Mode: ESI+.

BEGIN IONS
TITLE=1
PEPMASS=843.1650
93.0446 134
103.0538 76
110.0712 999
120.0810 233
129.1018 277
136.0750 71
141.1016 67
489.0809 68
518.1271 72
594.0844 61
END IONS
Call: Fragments with one fitting formula: 129.1018 C6H13N2O+, 120.0810 C8H10N+, 110.0712 C5H8N3+, 103.0538 C8H7+, 93.0446 C5H5N2+. The spectrum may be mixed. Elutes at 14.3 min. Collision energy 50.

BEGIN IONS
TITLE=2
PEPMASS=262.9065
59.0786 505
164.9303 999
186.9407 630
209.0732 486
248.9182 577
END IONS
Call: Likely inorganic or metal-containing ion. Elutes at 13.6 min. Collision energy 50.

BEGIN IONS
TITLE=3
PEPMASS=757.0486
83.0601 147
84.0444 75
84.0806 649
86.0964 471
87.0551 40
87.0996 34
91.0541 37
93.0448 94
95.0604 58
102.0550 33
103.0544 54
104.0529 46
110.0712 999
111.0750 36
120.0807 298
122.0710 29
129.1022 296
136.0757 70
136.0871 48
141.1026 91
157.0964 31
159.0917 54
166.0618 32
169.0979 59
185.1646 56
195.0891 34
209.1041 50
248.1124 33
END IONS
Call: Fragments with one fitting formula: 159.0917 C10H11N2+, 141.1026 C7H13N2O+, 136.0757 C8H10NO+, 129.1022 C6H13N2O+, 120.0807 C8H10N+, 110.0712 C5H8N3+, 103.0544 C8H7+, 95.0604 C5H7N2+, 93.0448 C5H5N2+, 86.0964 C5H12N+, 84.0806 C5H10N+, 84.0444 C4H6NO+, 83.0601 C4H7N2+. The spectrum may be mixed. Elutes at 15.3 min. Collision energy 50.

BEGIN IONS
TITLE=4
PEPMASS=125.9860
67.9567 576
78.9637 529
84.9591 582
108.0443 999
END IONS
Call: Likely inorganic or metal-containing ion. Elutes at 14.2 min. Collision energy 50.

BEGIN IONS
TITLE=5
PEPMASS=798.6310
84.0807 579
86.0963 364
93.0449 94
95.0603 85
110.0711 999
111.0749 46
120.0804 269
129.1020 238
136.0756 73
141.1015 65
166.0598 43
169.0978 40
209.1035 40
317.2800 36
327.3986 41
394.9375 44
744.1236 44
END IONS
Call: Fragments with one fitting formula: 136.0756 C8H10NO+, 129.1020 C6H13N2O+, 120.0804 C8H10N+, 110.0711 C5H8N3+, 95.0603 C5H7N2+, 93.0449 C5H5N2+, 86.0963 C5H12N+, 84.0807 C5H10N+. The spectrum may be mixed. Elutes at 15.4 min. Collision energy 50.

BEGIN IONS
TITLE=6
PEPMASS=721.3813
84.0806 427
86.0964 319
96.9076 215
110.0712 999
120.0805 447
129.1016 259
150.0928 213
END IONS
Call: Fragments with one fitting formula: 120.0805 C8H10N+, 110.0712 C5H8N3+, 86.0964 C5H12N+, 84.0806 C5H10N+. The spectrum may be mixed. Elutes at 13.8 min. Collision energy 50.

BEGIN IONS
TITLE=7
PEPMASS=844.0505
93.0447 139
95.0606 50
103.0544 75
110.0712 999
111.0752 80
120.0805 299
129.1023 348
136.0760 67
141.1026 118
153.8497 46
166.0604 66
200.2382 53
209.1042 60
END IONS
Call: Fragments with one fitting formula: 141.1026 C7H13N2O+, 136.0760 C8H10NO+, 129.1023 C6H13N2O+, 120.0805 C8H10N+, 110.0712 C5H8N3+, 103.0544 C8H7+, 93.0447 C5H5N2+. Elutes at 14.4 min. Collision energy 50.

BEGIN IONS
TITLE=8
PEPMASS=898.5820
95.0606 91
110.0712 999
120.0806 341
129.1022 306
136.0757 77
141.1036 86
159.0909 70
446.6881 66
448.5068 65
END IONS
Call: Fragments with one fitting formula: 136.0757 C8H10NO+, 129.1022 C6H13N2O+, 120.0806 C8H10N+, 110.0712 C5H8N3+, 95.0606 C5H7N2+. Elutes at 15.4 min. Collision energy 50.

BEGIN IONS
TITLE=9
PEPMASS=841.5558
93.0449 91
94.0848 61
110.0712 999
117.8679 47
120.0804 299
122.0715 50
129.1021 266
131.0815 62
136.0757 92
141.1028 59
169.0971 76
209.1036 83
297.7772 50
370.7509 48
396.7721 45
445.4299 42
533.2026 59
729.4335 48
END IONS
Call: Fragments with one fitting formula: 169.0971 C8H13N2O2+, 136.0757 C8H10NO+, 131.0815 C5H11N2O2+, 129.1021 C6H13N2O+, 120.0804 C8H10N+, 110.0712 C5H8N3+, 93.0449 C5H5N2+. The spectrum may be mixed. Elutes at 13.1 min. Collision energy 50.

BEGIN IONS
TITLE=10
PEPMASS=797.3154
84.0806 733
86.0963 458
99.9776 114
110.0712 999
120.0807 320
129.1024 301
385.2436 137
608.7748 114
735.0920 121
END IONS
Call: Fragments with one fitting formula: 129.1024 C6H13N2O+, 120.0807 C8H10N+, 110.0712 C5H8N3+, 86.0963 C5H12N+, 84.0806 C5H10N+. The spectrum may be mixed. Elutes at 12.9 min. Collision energy 50.

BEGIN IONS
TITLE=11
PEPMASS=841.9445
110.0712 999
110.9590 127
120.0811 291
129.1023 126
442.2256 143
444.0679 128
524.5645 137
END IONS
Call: Fragments with one fitting formula: 129.1023 C6H13N2O+, 120.0811 C8H10N+, 110.0712 C5H8N3+. Elutes at 12.2 min. Collision energy 50.

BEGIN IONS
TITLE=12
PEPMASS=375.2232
58.0652 407 C3H8N+
100.0758 916 C5H10NO+
117.1024 999 C5H13N2O+
375.2241 746 C16H31N4O6+ precursor
END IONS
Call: Best ion formula, uncertain: C16H31N4O6+. Elutes at 13.1 min. Collision energy 50.

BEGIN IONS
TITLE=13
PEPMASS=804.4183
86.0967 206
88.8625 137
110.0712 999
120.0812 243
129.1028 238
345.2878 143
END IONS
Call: Fragments with one fitting formula: 110.0712 C5H8N3+, 86.0967 C5H12N+. Elutes at 15.2 min. Collision energy 50.

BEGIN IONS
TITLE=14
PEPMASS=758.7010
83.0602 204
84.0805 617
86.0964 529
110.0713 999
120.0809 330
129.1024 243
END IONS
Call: Fragments with one fitting formula: 129.1024 C6H13N2O+, 120.0809 C8H10N+, 110.0713 C5H8N3+, 86.0964 C5H12N+, 84.0805 C5H10N+, 83.0602 C4H7N2+. The spectrum may be mixed. Elutes at 14.6 min. Collision energy 50.

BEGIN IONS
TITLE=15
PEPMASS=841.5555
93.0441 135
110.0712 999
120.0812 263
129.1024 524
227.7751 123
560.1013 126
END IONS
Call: Fragments with one fitting formula: 129.1024 C6H13N2O+, 120.0812 C8H10N+, 110.0712 C5H8N3+. The spectrum may be mixed. Elutes at 12.0 min. Collision energy 50.

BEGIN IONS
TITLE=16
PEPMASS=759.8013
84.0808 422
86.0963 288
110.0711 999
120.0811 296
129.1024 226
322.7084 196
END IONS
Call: Fragments with one fitting formula: 129.1024 C6H13N2O+, 120.0811 C8H10N+, 110.0711 C5H8N3+, 86.0963 C5H12N+, 84.0808 C5H10N+. Elutes at 13.8 min. Collision energy 50.

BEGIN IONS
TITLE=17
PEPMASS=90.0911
44.0494 999 C2H6N+
72.0810 505 C4H10N+
72.0853 77
90.0914 335 C4H12NO+ precursor
END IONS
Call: C4H12NO+; most likely C4H11NO as [M+H]+. No structure assigned. The spectrum may be mixed. Elutes at 14.3 min. Collision energy 50.
Candidates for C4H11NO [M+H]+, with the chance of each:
- Dimethylethanolamine, CN(C)CCO: 0.41
- 2-(ethylamino)ethanol, CCNCCO: 0.05
- other: 0.54

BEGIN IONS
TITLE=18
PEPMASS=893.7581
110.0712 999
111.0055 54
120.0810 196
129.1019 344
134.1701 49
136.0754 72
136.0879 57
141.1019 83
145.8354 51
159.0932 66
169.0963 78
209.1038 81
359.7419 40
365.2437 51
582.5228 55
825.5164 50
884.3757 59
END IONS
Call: Fragments with one fitting formula: 141.1019 C7H13N2O+, 136.0754 C8H10NO+, 129.1019 C6H13N2O+, 120.0810 C8H10N+, 110.0712 C5H8N3+. Elutes at 14.4 min. Collision energy 50.

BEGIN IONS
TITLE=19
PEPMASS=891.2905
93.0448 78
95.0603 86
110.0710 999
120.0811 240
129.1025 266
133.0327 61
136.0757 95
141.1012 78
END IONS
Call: Fragments with one fitting formula: 136.0757 C8H10NO+, 129.1025 C6H13N2O+, 120.0811 C8H10N+, 110.0710 C5H8N3+, 95.0603 C5H7N2+, 93.0448 C5H5N2+. The spectrum may be mixed. Elutes at 12.7 min. Collision energy 50.

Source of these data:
MS platform: Thermo Orbitrap Exploris 240
Sample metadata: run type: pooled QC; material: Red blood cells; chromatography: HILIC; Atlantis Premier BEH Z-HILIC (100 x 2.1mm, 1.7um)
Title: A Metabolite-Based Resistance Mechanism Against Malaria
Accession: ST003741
